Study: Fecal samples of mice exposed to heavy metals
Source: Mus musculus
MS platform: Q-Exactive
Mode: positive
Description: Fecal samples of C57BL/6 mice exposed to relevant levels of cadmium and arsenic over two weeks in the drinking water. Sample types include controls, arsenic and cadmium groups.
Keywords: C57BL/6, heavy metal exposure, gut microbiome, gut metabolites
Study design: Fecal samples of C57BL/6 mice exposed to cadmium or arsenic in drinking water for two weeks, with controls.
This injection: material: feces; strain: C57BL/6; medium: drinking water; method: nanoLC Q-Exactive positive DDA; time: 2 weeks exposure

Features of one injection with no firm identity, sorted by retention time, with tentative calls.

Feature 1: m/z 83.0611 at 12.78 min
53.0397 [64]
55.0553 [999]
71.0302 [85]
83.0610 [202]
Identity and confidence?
C4H7N2+; most likely C4H6N2 as [M+H]+. No structure assigned.

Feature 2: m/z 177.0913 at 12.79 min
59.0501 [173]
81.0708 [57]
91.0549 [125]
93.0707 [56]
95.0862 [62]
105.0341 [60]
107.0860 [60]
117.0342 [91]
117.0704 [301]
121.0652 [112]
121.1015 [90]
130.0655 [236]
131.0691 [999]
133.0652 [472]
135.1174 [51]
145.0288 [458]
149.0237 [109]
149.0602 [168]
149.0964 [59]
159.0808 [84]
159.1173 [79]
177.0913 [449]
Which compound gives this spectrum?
Composition C11H13O2+; not identified further.

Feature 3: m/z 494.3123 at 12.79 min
67.0552 [88] (C5H7+)
81.0707 [101] (C6H9+)
95.0863 [67] (C7H11+)
105.0341 [177] (C7H5O+)
109.1018 [105] (C8H13+)
116.0712 [154] (C5H10NO2+)
120.0814 [150] (C8H10N+)
136.0762 [100] (C8H10NO+)
165.0551 [135] (C9H9O3+)
181.0502 [999] (C9H9O4+)
182.0819 [104] (C9H12NO3+)
203.0710 [75] (C12H11O3+)
245.1543 [360] (C16H21O2+)
258.1860 [334] (C17H24NO+)
277.2172 [165] (C18H29O2+)
287.1652 [676] (C18H23O3+)
304.1916 [131] (C18H26NO3+)
312.1968 [342]
313.1805 [126]
330.2073 [180] (C20H28NO3+)
394.2746 [79] (C26H36NO2+)
395.2592 [97] (C26H35O3+)
What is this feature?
C27H44NO7+; most likely C27H43NO7 as [M+H]+. No structure assigned.

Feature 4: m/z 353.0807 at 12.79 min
190.0328 [47] (C10H8NOS+)
236.0380 [999] (C11H10NO3S+)
264.0333 [38]
279.0808 [108] (C13H15N2O3S+)
282.0440 [95] (C12H12NO5S+)
307.0757 [285] (C14H15N2O4S+)
353.0810 [162] (C15H17N2O6S+ (precursor))
What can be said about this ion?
C15H17N2O6S+; most likely C15H16N2O6S as [M+H]+. No structure assigned.

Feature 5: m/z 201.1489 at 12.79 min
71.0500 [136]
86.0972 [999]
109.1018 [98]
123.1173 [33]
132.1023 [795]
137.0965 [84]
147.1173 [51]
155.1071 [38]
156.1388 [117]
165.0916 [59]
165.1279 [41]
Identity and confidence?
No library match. No confident formula. By mass alone: 109.1018 C8H13+, 71.0500 C4H7O+.

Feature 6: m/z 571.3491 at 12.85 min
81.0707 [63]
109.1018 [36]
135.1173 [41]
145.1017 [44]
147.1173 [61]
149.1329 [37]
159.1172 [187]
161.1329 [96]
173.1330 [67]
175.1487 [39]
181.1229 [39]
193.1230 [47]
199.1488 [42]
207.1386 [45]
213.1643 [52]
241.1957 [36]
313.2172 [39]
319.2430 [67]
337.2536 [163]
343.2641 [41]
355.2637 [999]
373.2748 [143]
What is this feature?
C30H51O10+; most likely C30H50O10 as [M+H]+. No structure assigned. Much of the strong signal is not assigned to this ion.

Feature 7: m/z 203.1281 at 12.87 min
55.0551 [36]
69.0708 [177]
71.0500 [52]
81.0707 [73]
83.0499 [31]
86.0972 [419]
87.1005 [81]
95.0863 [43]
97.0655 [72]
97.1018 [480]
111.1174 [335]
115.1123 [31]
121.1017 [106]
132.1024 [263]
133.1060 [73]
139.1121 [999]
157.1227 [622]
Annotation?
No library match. No confident formula. Mass differences fit CH2O2 to 157.1227, CH2O2 + H2O to 139.1121. By mass alone: 111.1174 C8H15+, 97.1018 C7H13+, 97.0655 C6H9O+, 86.0972 C5H12N+, 81.0707 C6H9+, 71.0500 C4H7O+, 69.0708 C5H9+.

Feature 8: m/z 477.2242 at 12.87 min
57.0345 [279] (C3H5O+)
69.0708 [100] (C5H9+)
71.0865 [44] (C5H11+)
75.0449 [392] (C3H7O2+)
81.0707 [423] (C6H9+)
93.0553 [916] (C3H9O3+)
99.0811 [348] (C6H11O+)
106.0658 [472] (C7H8N+)
116.0712 [45] (C5H10NO2+)
117.0916 [556] (C6H13O2+)
132.0449 [999] (C8H6NO+)
135.1020 [908] (C6H15O3+)
150.0555 [152] (C8H8NO2+)
181.0500 [52] (C9H9O4+)
206.0816 [47] (C11H12NO3+)
225.1028 [394] (C14H13N2O+)
269.0930 [322] (C15H13N2O3+)
319.0758 [55]
325.1192 [75]
343.1297 [79] (C18H19N2O5+)
367.1664 [74] (C21H23N2O4+)
459.2146 [74] (C24H31N2O7+)
Identity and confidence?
C24H33N2O8+; most likely C24H32N2O8 as [M+H]+. No structure assigned. Likely class: Benzene and substituted derivatives.

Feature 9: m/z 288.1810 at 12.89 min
91.0550 [105] (C7H7+)
92.0583 [66]
105.0342 [203] (C7H5O+)
105.0706 [65] (C8H9+)
106.0375 [130]
121.0654 [86] (C8H9O+)
123.1174 [108] (C9H15+)
147.1173 [374] (C11H15+)
149.1330 [65] (C11H17+)
165.1279 [999] (C11H17O+)
183.1387 [261] (C11H19O2+)
189.1280 [91] (C13H17O+)
193.1231 [261] (C12H17O2+)
207.1387 [115] (C13H19O2+)
208.0847 [65]
217.1232 [183] (C14H17O2+)
224.0794 [106]
226.0950 [101]
229.1442 [415] (C12H21O4+)
235.1335 [256] (C14H19O3+)
253.1442 [189] (C14H21O4+)
270.0851 [583]
What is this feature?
Ion formula probably C14H26NO5+.

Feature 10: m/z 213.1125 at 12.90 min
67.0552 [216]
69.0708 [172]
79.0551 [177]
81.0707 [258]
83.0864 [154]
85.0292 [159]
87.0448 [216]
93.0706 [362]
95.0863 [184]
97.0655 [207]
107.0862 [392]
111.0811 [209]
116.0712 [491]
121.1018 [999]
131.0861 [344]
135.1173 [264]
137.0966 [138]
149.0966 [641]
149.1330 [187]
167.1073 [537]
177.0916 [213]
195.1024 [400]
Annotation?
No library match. No confident formula. Mass differences fit H2O to 195.1024, CH2O2 to 167.1073, CH2O2 + H2O to 149.0966, C5H8O4 to 81.0707. By mass alone: 135.1173 C10H15+, 121.1018 C9H13+, 111.0811 C7H11O+, 107.0862 C8H11+, 97.0655 C6H9O+, 95.0863 C7H11+, 93.0706 C7H9+, 87.0448 C4H7O2+, 85.0292 C4H5O2+, 83.0864 C6H11+, 81.0707 C6H9+, 79.0551 C6H7+, 69.0708 C5H9+, 67.0552 C5H7+.

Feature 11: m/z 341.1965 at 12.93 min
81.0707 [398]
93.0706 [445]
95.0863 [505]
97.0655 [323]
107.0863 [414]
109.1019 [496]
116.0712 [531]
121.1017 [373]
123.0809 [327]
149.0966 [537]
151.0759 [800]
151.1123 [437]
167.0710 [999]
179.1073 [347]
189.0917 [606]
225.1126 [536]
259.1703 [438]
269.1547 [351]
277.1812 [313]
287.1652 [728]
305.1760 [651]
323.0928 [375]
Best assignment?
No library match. No confident formula. Mass differences fit 2 H2O to 305.1760, 3 H2O to 287.1652, CH2O2 + H2O to 277.1812. By mass alone: 121.1017 C9H13+, 116.0712 C5H10NO2+, 109.1019 C8H13+, 107.0863 C8H11+, 97.0655 C6H9O+, 95.0863 C7H11+, 93.0706 C7H9+, 81.0707 C6H9+.

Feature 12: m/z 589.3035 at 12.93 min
299.1401 [61] (C17H19N2O3+)
301.1558 [45] (C17H21N2O3+)
333.1836 [31]
346.1918 [83] (C22H24N3O+)
348.2082 [320] (C22H26N3O+)
355.2642 [74] (C24H35O2+)
356.2678 [44]
392.1981 [160] (C23H26N3O3+)
405.2066 [67]
406.2141 [186] (C24H28N3O3+)
421.2375 [251]
447.2168 [91]
464.2199 [999] (C26H30N3O5+)
465.2273 [425] (C26H31N3O5+•)
466.2352 [96] (C26H32N3O5+)
589.3091 [36] (C33H41N4O6+ (precursor))
Identity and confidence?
C33H41N4O6+; most likely C33H40N4O6 as [M+H]+. No structure assigned. Likely class: Tetrapyrroles and derivatives.
Structure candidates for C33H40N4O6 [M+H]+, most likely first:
13% CC=C1C(=CC2=NC(=Cc3[nH]c(CC4NC(=O)C(CC)=C4C)c(C)c3CCC(=O)O)C(CCC(=O)O)=C2C)NC(=O)C1C (in silico)
87% other

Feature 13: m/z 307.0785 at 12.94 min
61.0116 [850] (C2H5S+)
81.0707 [68] (C6H9+)
86.0972 [115] (C5H12N+)
95.0862 [63] (C7H11+)
107.0860 [46] (C8H11+)
109.1018 [53] (C8H13+)
114.0919 [81] (C6H12NO+)
119.0859 [48] (C9H11+)
120.0813 [635] (C8H10N+)
123.0808 [53] (C8H11O+)
133.1017 [41] (C10H13+)
139.0506 [147] (C6H7N2O2+)
151.0395 [48] (C8H7O3+)
158.0274 [205] (C6H8NO2S+)
166.0867 [410] (C9H12NO2+)
183.0768 [114] (C8H11N2O3+)
213.0698 [999] (C9H13N2O2S+)
231.0809 [78] (C9H15N2O3S+)
259.0753 [450] (C10H15N2O4S+)
261.0739 [68] (C10H17N2O2S2+)
271.1700 [74]
289.1807 [69]
What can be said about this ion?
C11H19N2O4S2+; most likely C11H18N2O4S2 as [M+H]+. No structure assigned.

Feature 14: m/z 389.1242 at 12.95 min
81.0707 [74] (C6H9+)
95.0863 [137] (C7H11+)
121.1017 [103] (C9H13+)
137.0602 [124] (C8H9O2+)
145.1017 [78] (C11H13+)
157.1017 [89] (C12H13+)
159.1174 [86] (C12H15+)
161.0602 [258] (C10H9O2+)
203.0710 [217] (C12H11O3+)
211.1490 [89] (C16H19+)
245.1542 [80]
247.0608 [106] (C13H11O5+)
253.0867 [210] (C16H13O3+)
267.1025 [75] (C17H15O3+)
285.1131 [711] (C17H17O4+)
309.1131 [112] (C19H17O4+)
317.2293 [119]
325.1082 [107] (C19H17O5+)
327.1237 [312] (C19H19O5+)
335.2386 [251]
353.2485 [999]
371.2592 [484]
Best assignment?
C20H21O8+; most likely C20H20O8 as [M+H]+. No structure assigned.
Structure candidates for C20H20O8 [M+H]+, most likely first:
38% COc1cc(C2OC(O)C3C(c4ccc(O)c(OC)c4)OC(=O)C23)ccc1O
4% COc1cc(C2C(C(=O)O)C(c3ccc(O)c(OC)c3)C2C(=O)O)ccc1O
58% other

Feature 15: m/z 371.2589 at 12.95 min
73.0477 [310]
81.0707 [164] (C6H9+)
91.0582 [351]
95.0863 [154] (C7H11+)
107.0862 [111] (C8H11+)
109.1019 [110] (C8H13+)
121.1018 [140] (C9H13+)
123.0811 [85] (C8H11O+)
123.1174 [97] (C9H15+)
145.1017 [97] (C11H13+)
147.1173 [88] (C11H15+)
157.1017 [103] (C12H13+)
159.1174 [120] (C12H15+)
177.1280 [114] (C12H17O+)
211.1494 [103] (C16H19+)
225.1646 [85] (C17H21+)
285.0108 [352]
292.2282 [103]
335.2389 [191] (C24H31O+)
353.2487 [999] (C24H33O2+)
355.0706 [103]
371.2599 [406] (C24H35O3+ (precursor))
Identity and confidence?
C24H35O3+; most likely C24H38O5 as [M+H-2H2O]+. No structure assigned. Likely class: Steroids and steroid derivatives.

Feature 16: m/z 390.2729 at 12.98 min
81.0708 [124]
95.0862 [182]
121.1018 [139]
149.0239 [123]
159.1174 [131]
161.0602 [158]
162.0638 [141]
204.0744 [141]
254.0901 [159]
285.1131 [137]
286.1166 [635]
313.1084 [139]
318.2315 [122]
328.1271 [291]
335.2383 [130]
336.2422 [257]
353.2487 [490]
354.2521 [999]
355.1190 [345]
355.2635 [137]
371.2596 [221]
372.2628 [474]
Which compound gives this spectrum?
Composition C24H37O4+; not identified further. What was isolated is the M+1 isotope of that ion.

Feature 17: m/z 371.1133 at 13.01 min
73.0477 [75]
81.0707 [36] (C6H9+)
91.0582 [77]
95.0862 [33] (C7H11+)
107.0863 [23] (C8H11+)
109.1018 [25] (C8H13+)
121.1017 [29] (C9H13+)
123.1174 [29]
137.0603 [23] (C8H9O2+)
181.0502 [22] (C9H9O4+)
203.0711 [91] (C12H11O3+)
285.0108 [92]
310.0847 [33] (C18H14O5+•)
311.0924 [286] (C18H15O5+)
325.1084 [27] (C19H17O5+)
328.0956 [42] (C18H16O6+•)
335.0929 [22] (C20H15O5+)
335.2341 [26]
353.2488 [108]
355.0718 [29]
356.0908 [29]
371.1134 [999] (C20H19O7+ (precursor))
Best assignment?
Ion formula probably C20H19O7+.

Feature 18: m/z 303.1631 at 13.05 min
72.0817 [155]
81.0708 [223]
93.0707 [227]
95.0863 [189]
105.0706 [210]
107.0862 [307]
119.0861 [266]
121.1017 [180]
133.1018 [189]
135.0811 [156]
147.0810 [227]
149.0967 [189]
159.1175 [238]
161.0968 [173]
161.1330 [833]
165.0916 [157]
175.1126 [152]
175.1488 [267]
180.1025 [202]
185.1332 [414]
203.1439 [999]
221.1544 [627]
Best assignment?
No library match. No confident formula. By mass alone: 161.1330 C12H17+, 159.1175 C12H15+, 133.1018 C10H13+, 121.1017 C9H13+, 119.0861 C9H11+, 107.0862 C8H11+, 105.0706 C8H9+, 95.0863 C7H11+, 93.0707 C7H9+, 81.0708 C6H9+, 72.0817 C4H10N+.

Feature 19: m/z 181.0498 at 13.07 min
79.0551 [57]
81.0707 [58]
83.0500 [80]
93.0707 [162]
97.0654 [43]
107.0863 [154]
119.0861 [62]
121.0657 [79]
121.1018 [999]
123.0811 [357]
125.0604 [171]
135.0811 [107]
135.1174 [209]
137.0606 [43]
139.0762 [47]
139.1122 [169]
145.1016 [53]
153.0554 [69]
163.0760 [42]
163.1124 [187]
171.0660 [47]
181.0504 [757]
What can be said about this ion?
Composition C9H9O4+; not identified further. Much of the strong signal is not assigned to this ion.

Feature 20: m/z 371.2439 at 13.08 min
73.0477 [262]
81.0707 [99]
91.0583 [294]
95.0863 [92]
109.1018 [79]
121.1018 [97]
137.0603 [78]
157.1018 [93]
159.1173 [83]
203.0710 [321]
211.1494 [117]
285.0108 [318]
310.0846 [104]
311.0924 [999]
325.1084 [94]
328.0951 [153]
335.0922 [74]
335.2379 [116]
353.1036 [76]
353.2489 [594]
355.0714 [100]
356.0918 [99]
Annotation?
Ion formula probably C20H35O6+. A better scan would help confirm this.

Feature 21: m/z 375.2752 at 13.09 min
81.0708 [937] (C6H9+)
93.0707 [492] (C7H9+)
95.0499 [518] (C6H7O+)
95.0863 [951] (C7H11+)
107.0863 [677] (C8H11+)
109.0655 [702] (C7H9O+)
109.1019 [999] (C8H13+)
111.0812 [946] (C7H11O+)
119.0862 [444] (C9H11+)
121.1018 [839] (C9H13+)
123.1174 [787] (C9H15+)
127.1123 [976] (C8H15O+)
133.1017 [530] (C10H13+)
135.1175 [552] (C10H15+)
137.0967 [503] (C9H13O+)
147.1174 [447] (C11H15+)
149.1329 [637] (C11H17+)
155.1072 [784] (C9H15O2+)
175.1488 [496] (C13H19+)
217.1596 [648]
235.1700 [722]
303.2332 [871] (C20H31O2+)
Best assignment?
C20H39O6+; most likely C20H38O6 as [M+H]+. No structure assigned.

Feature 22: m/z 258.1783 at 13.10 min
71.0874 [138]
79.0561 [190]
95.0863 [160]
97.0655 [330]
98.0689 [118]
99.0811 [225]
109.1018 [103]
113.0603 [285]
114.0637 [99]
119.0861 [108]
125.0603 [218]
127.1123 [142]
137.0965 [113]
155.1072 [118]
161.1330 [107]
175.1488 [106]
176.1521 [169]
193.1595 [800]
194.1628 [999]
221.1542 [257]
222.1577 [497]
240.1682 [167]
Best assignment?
C14H25O4+; most likely C14H24O4 as [M+H]+. No structure assigned. What was isolated is the M+1 isotope of that ion.
